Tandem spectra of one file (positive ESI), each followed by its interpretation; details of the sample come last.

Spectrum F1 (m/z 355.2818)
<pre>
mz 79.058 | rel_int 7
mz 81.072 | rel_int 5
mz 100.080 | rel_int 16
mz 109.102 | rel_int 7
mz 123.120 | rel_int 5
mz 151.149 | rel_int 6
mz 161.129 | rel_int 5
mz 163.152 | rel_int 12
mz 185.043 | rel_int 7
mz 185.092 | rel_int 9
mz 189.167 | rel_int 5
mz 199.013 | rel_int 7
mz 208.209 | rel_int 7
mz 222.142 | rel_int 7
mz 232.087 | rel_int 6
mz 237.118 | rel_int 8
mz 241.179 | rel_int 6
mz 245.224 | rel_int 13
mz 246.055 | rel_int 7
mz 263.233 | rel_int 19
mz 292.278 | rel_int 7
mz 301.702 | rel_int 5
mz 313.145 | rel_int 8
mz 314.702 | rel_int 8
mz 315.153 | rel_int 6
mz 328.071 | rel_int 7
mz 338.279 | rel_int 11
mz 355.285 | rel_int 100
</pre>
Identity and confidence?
Tentative composition C21H39O4+. Eluted at 547 s.

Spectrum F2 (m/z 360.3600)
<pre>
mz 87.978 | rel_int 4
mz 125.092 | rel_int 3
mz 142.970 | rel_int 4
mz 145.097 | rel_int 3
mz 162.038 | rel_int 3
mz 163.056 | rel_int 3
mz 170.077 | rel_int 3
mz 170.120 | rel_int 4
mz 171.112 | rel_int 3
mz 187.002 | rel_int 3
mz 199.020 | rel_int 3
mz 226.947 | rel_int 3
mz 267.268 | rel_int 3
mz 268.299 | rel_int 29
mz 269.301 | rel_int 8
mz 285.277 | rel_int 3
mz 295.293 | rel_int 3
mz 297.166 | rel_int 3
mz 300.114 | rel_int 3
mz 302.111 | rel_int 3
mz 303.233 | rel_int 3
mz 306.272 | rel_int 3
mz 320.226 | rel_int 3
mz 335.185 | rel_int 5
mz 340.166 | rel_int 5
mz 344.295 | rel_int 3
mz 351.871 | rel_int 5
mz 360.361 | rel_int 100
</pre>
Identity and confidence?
[M]+ of C25H46N; a weak lead is Cetalkonium, CCCCCCCCCCCCCCCC[N+](C)(C)Cc1ccccc1 or something close to it. Eluted at 548 s.

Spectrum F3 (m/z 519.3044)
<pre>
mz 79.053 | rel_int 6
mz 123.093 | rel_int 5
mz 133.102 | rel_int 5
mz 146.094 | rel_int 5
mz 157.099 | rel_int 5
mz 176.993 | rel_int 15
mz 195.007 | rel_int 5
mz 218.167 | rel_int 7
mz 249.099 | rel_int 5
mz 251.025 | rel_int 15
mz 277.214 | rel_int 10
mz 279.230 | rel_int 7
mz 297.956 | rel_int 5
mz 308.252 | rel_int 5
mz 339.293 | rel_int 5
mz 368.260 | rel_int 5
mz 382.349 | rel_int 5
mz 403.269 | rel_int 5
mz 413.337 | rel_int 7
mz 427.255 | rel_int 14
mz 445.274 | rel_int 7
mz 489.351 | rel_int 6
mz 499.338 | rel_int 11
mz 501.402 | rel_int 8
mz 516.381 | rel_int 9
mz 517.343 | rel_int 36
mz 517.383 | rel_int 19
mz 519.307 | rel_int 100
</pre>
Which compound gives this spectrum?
The ion is C24H49NaO8P+. This ion alone may not settle the call. Eluted at 555 s.

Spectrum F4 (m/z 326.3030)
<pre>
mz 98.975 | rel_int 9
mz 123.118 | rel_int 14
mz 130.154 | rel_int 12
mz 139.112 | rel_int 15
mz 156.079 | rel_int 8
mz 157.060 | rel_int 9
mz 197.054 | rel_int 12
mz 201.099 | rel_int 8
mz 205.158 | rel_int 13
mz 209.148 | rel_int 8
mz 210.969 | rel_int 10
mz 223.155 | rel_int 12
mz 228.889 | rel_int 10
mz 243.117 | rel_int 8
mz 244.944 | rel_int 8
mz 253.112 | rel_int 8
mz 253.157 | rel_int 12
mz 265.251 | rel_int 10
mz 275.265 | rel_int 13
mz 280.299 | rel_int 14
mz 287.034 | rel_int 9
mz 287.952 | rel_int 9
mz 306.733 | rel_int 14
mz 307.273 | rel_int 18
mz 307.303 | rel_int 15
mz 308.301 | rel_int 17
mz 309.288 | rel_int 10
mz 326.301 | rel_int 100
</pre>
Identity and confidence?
Tentative composition C20H40NO2+. Eluted at 557 s.

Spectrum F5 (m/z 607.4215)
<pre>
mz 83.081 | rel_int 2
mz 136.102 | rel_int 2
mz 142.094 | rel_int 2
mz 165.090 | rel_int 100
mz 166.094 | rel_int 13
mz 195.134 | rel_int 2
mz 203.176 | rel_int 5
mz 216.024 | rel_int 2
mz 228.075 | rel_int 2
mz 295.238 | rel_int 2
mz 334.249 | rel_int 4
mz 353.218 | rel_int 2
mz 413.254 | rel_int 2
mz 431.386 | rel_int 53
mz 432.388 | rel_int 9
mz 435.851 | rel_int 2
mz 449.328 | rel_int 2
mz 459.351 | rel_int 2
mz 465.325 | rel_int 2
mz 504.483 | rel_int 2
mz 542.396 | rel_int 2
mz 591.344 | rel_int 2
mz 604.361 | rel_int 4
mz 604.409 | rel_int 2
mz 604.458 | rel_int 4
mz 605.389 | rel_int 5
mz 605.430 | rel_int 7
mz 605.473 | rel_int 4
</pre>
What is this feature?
Tentative composition C35H59O8+. This scan alone may not settle the call. Eluted at 559 s.
Peak assignments: 431.386: C29H51O2+; 165.090: C10H13O2+

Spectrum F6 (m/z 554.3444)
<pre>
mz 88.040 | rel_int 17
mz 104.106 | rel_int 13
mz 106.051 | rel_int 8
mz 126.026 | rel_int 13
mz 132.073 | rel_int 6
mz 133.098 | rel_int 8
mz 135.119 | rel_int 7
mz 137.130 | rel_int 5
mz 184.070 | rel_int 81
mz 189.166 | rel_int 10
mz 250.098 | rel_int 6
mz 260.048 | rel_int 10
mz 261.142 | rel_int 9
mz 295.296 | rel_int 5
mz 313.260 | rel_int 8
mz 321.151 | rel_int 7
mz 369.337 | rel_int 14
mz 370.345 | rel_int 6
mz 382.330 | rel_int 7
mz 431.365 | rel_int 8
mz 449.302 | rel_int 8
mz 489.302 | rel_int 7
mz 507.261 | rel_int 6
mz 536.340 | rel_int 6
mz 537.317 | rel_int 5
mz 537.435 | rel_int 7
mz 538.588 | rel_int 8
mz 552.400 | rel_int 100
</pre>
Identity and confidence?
The ion is C26H53NO9P+. This scan alone may not settle the call. Eluted at 559 s.

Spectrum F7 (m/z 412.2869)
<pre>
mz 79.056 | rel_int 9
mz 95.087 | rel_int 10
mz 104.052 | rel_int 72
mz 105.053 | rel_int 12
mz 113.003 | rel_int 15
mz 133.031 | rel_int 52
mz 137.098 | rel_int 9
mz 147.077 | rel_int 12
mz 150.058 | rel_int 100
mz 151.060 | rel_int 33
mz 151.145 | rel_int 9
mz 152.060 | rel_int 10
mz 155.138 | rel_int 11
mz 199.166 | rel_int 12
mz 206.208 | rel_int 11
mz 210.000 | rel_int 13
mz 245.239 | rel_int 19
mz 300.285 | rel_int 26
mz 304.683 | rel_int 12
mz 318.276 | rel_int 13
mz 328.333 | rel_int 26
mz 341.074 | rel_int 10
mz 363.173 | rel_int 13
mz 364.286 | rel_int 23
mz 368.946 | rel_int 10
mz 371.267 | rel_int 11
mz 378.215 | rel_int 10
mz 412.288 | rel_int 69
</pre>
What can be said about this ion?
Probably FA 18:2 amide of methionine, C23H41NO3S, as [M+H]+. Eluted at 560 s.
Peak assignments: 412.288: C23H42NO3S+ (precursor); 318.276: C21H36NO+ loss of C2H6O2S; 150.058: C5H12NO2S+; 133.031: C5H9O2S+; 104.052: C4H10NS+

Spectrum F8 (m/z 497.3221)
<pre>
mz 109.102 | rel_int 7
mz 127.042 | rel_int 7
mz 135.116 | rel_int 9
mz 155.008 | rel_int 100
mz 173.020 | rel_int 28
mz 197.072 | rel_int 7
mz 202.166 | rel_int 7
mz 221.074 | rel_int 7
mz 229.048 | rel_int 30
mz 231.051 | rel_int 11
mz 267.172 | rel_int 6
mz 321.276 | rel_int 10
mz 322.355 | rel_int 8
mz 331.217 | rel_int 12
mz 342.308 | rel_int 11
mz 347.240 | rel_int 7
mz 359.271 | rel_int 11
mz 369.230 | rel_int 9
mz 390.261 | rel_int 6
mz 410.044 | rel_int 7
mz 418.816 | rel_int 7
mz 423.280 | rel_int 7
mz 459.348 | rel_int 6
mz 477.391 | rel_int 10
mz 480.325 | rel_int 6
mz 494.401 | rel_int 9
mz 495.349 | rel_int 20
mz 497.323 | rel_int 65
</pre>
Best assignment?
Tentatively the lipid LPG O-18:1 (C24H49O8P, [M+H]+). Eluted at 563 s.
Peak assignments: 497.323: C24H50O8P+ (precursor); 359.271: C20H40O3P+; 321.276: C21H37O2+; 173.020: C3H10O6P+; 155.008: C3H8O5P+; 135.116: C10H15+; 109.102: C8H13+

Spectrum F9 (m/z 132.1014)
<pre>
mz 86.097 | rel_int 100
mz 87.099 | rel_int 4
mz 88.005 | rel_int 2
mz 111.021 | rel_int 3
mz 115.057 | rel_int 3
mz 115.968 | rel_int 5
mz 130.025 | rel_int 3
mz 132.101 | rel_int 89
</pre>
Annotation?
[M+H]+ of C6H13NO2; a weak lead is Leucine, CC(C)CC(N)C(=O)O or something close to it. Likely class: Carboxylic acids and derivatives. Eluted at 564 s.
Structure candidates for C6H13NO2 [M+H]+, most likely first: 0.64 Leucine, CC(C)CC(N)C(=O)O; 0.06 Isoleucine, CCC(C)C(N)C(=O)O; 0.30 none of these
Peak assignments: 132.101: C6H14NO2+ (precursor); 86.097: C5H12N+ loss of CH2O2

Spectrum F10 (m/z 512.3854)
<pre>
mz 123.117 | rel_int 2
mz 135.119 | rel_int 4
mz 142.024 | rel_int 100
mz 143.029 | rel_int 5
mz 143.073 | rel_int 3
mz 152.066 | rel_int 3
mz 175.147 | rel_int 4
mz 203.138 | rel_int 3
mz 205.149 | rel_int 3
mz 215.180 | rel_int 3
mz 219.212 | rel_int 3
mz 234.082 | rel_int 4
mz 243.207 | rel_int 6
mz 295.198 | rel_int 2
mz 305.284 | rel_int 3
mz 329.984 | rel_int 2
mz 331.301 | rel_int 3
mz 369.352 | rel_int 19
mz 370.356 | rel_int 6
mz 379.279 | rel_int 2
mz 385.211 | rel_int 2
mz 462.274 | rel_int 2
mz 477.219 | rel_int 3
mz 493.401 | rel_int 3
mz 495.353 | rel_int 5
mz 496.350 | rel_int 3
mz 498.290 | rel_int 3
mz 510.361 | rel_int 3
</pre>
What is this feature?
Tentative composition C29H55NO4P+. This scan alone may not settle the call. Much of the strong signal is not assigned to this ion. Eluted at 565 s.

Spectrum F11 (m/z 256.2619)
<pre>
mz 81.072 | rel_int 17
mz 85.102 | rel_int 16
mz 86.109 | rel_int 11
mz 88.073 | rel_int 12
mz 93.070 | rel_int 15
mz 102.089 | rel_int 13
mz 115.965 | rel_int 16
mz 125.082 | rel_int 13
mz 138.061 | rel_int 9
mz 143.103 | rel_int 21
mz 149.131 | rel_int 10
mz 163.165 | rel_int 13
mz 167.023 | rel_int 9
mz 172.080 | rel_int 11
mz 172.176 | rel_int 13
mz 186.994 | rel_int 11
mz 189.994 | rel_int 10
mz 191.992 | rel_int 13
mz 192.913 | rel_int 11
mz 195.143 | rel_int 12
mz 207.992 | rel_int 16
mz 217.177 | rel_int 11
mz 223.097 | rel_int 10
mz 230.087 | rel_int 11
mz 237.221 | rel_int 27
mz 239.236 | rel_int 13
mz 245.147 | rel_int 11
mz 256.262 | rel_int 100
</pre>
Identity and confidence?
Tentative composition C16H34NO+. This scan alone may not settle the call. Much of the strong signal is not assigned to this ion. Eluted at 565 s.

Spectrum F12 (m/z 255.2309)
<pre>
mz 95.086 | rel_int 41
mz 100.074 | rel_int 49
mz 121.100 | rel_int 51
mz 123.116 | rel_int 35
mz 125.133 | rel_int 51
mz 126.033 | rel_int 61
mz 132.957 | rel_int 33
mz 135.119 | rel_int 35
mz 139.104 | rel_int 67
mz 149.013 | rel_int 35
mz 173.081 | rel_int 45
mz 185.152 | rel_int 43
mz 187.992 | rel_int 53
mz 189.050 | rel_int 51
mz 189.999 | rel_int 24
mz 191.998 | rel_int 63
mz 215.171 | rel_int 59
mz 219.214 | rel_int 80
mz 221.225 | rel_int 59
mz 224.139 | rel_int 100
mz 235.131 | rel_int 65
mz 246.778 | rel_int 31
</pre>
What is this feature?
The ion is C16H31O2+. This scan alone may not settle the call. Much of the strong signal is not assigned to this ion. Eluted at 566 s.

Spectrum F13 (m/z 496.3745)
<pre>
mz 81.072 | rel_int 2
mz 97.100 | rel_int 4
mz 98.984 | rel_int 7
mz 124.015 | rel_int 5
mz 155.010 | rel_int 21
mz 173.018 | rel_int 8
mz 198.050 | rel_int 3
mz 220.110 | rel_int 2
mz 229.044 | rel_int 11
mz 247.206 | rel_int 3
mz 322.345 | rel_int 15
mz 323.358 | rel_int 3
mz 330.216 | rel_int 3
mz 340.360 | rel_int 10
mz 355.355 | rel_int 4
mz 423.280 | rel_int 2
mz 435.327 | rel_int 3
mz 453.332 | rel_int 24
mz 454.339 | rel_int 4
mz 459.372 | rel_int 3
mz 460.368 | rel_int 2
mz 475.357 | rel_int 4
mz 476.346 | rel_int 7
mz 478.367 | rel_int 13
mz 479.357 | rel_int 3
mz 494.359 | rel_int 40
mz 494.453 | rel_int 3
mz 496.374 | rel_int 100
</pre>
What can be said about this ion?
The ion is C25H55NO6P+. Likely class: Glycerophospholipids. Eluted at 567 s.
Peak assignments: 496.374: C25H55NO6P+ (precursor); 478.367: C25H53NO5P+ loss of H2O; 453.332: C23H50O6P+ loss of C2H5N; 355.355: C23H47O2+; 322.345: C22H44N+; 247.206: C17H27O+; 198.050: C5H13NO5P+; 155.010: C3H8O5P+; 124.015: C2H7NO3P+; 98.984: H4O4P+; 97.100: C7H13+

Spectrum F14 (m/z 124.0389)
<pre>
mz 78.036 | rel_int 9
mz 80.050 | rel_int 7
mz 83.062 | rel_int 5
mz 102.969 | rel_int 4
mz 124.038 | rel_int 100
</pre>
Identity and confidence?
The ion is C6H6NO2+. This scan alone may not settle the call. Eluted at 569 s.

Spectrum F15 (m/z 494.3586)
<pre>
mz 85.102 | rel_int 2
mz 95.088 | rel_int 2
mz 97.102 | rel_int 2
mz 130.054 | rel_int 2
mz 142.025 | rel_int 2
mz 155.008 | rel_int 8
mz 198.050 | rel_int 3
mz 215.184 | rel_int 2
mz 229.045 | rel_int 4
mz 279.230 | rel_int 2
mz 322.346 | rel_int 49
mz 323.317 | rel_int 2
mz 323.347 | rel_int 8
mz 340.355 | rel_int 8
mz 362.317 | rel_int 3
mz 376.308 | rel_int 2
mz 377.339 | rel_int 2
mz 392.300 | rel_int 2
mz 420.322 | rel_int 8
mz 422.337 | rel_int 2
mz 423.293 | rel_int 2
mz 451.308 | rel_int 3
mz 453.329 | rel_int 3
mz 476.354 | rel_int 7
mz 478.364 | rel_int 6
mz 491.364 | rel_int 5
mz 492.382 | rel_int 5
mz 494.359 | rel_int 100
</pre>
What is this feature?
C25H53NO6P+; most likely C25H52NO6P as [M+H]+. No structure assigned. Likely class: Glycerophospholipids. Eluted at 572 s.
Peak assignments: 494.359: C25H53NO6P+ (precursor); 453.329: C23H50O6P+ loss of C2H3N; 422.337: C22H49NO4P+ loss of C3H4O2; 420.322: C22H47NO4P+ loss of C3H6O2; 340.355: C22H46NO+; 322.346: C22H44N+; 97.102: C7H13+

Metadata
Source: Mus musculus
Acquired on: maXis
Study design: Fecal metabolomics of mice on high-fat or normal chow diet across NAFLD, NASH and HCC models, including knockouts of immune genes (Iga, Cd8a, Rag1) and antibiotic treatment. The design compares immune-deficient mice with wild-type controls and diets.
Run details: time: 5 months; material: feces; method: reverse phase C18, ESI positive, maXis Impact HD; extract: ethanol-water (9:1); antibiotics: none; health: FVB, NASH driven HCC; strain: C57Bl/6; treatment: high-fat diet
Study: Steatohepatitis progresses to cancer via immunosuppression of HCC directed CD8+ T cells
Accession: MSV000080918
